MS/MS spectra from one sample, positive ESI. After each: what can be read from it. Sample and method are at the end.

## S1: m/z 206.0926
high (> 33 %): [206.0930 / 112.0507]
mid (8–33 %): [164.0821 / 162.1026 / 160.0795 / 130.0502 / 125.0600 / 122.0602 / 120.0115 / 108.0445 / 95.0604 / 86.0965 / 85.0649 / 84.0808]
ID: Losses from the precursor: C2H2O to 164.0821, CO2 to 162.1026. Ranked ion formulas (unconfirmed): C10H12N3O2+ (75% of fragment height). Top candidate: [M+H]+ of C10H11N3O2. Under C10H12N3O2+: fragments: 164.0821 C8H10N3O+, 162.1026 C9H12N3+, 125.0600 C7H9O2+, 122.0602 C7H8NO+, 112.0507 C4H6N3O+, 108.0445 C6H6NO+, 95.0604 C5H7N2+, 85.0649 C5H9O+. tR 27 s.

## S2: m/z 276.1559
high (> 33 %): [173.1286 [C8H17N2O2+] / 138.0553 [C7H8NO2+]]
mid (8–33 %): [260.1492 / 260.0779 / 242.1387 / 214.1439 / 201.1238 [C9H17N2O3+] / 168.0656 [C8H10NO3+] / 86.0965 [C5H12N+] / 84.0809 [C5H10N+]]
low (≤ 8 %): [174.1320 / 144.0658 [C6H10NO3+] / 126.0552 [C6H8NO2+] / 87.0553 [C3H7N2O+]]
ID: C11H22N3O5+; most likely C11H21N3O5 as [M+H]+. No structure assigned. (p = 0.87). tR 30 s.

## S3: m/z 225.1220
high (> 33 %): [225.1225 [precursor] / 209.0924 / 181.1338 / 181.0973 / 163.0583 / 162.0550 / 120.0810 [C8H10N+] / 116.0708 [C5H10NO2+] / 84.0808 [C5H10N+] / 84.0445 [C4H6NO+] / 70.0654 [C4H8N+]]
mid (8–33 %): [126.0553 [C6H8NO2+] / 108.0444 [C6H6NO+] / 87.0441 [C4H7O2+]]
ID: C9H18N2NaO3+; most likely C9H18N2O3 as [M+Na]+. No structure assigned. (p = 0.72). tR 33 s.
Candidates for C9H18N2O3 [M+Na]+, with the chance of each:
  Ala-Leu, CC(C)CC(NC(=O)C(C)N)C(=O)O (0.07)
  Leu-ala, CC(C)CC(N)C(=O)NC(C)C(=O)O (0.04)
  Ala-Ile, CCC(C)C(NC(=O)C(C)N)C(=O)O (0.04)
  something else (0.85)

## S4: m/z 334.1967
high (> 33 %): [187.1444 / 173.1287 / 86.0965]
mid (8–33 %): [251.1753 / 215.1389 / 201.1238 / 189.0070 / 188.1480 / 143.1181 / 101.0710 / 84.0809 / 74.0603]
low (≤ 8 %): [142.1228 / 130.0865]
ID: Ranked ion formulas (unconfirmed): C14H28N3O6+ (85% of fragment height). Top candidate: [M+H]+ of C14H27N3O6. Under C14H28N3O6+: assigned ions: 215.1389 C10H19N2O3+, 201.1238 C9H17N2O3+, 187.1444 C9H19N2O2+, 173.1287 C8H17N2O2+, 143.1181 C7H15N2O+, 142.1228 C8H16NO+, 130.0865 C6H12NO2+, 101.0710 C4H9N2O+, 86.0965 C5H12N+, 84.0809 C5H10N+, 74.0603 C3H8NO+. tR 30 s.

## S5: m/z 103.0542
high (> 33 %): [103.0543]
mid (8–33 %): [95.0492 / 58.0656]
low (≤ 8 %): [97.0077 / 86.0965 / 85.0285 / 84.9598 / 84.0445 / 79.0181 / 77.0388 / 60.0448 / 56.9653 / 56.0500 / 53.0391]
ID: Small ions: 77.0388 C6H5+, 53.0391 C4H5+. tR 32 s.

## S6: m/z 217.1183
high (> 33 %): [74.0602 [C3H8NO+]]
mid (8–33 %): [173.1286 [C8H17N2O2+] / 130.0865 [C6H12NO2+] / 129.1024 [C6H13N2O+] / 118.0863 [C5H12NO2+] / 116.0707 [C5H10NO2+] / 86.0965 [C5H12N+] / 84.0808 [C5H10N+] / 72.0810 [C4H10N+]]
low (≤ 8 %): [201.1237 / 172.0968 [C8H14NO3+] / 147.1129 [C6H15N2O2+] / 70.0654 [C4H8N+] / 56.0499 [C3H6N+]]
ID: Tentatively H-thr-pro-oh, CC(O)C(N)C(=O)N1CCCC1C(=O)O or a related isomer (C9H16N2O4, [M+H]+). Likely class: Carboxylic acids and derivatives. (p = 0.70). tR 21 s.
Candidates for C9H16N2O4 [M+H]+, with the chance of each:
  H-thr-pro-oh, CC(O)C(N)C(=O)N1CCCC1C(=O)O (0.70)
  something else (0.30)

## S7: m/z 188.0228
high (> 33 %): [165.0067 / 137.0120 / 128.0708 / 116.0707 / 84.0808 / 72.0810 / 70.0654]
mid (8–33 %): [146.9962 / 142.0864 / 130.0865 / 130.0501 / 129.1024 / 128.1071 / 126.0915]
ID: No confident match or formula. tR 17 s.

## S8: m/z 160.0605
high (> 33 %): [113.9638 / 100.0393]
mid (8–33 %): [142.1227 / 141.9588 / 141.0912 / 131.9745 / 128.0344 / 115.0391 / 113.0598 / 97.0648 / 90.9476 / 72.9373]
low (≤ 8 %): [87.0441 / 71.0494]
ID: C6H10NO4+; most likely C6H9NO4 as [M+H]+. No structure assigned. tR 44 s.
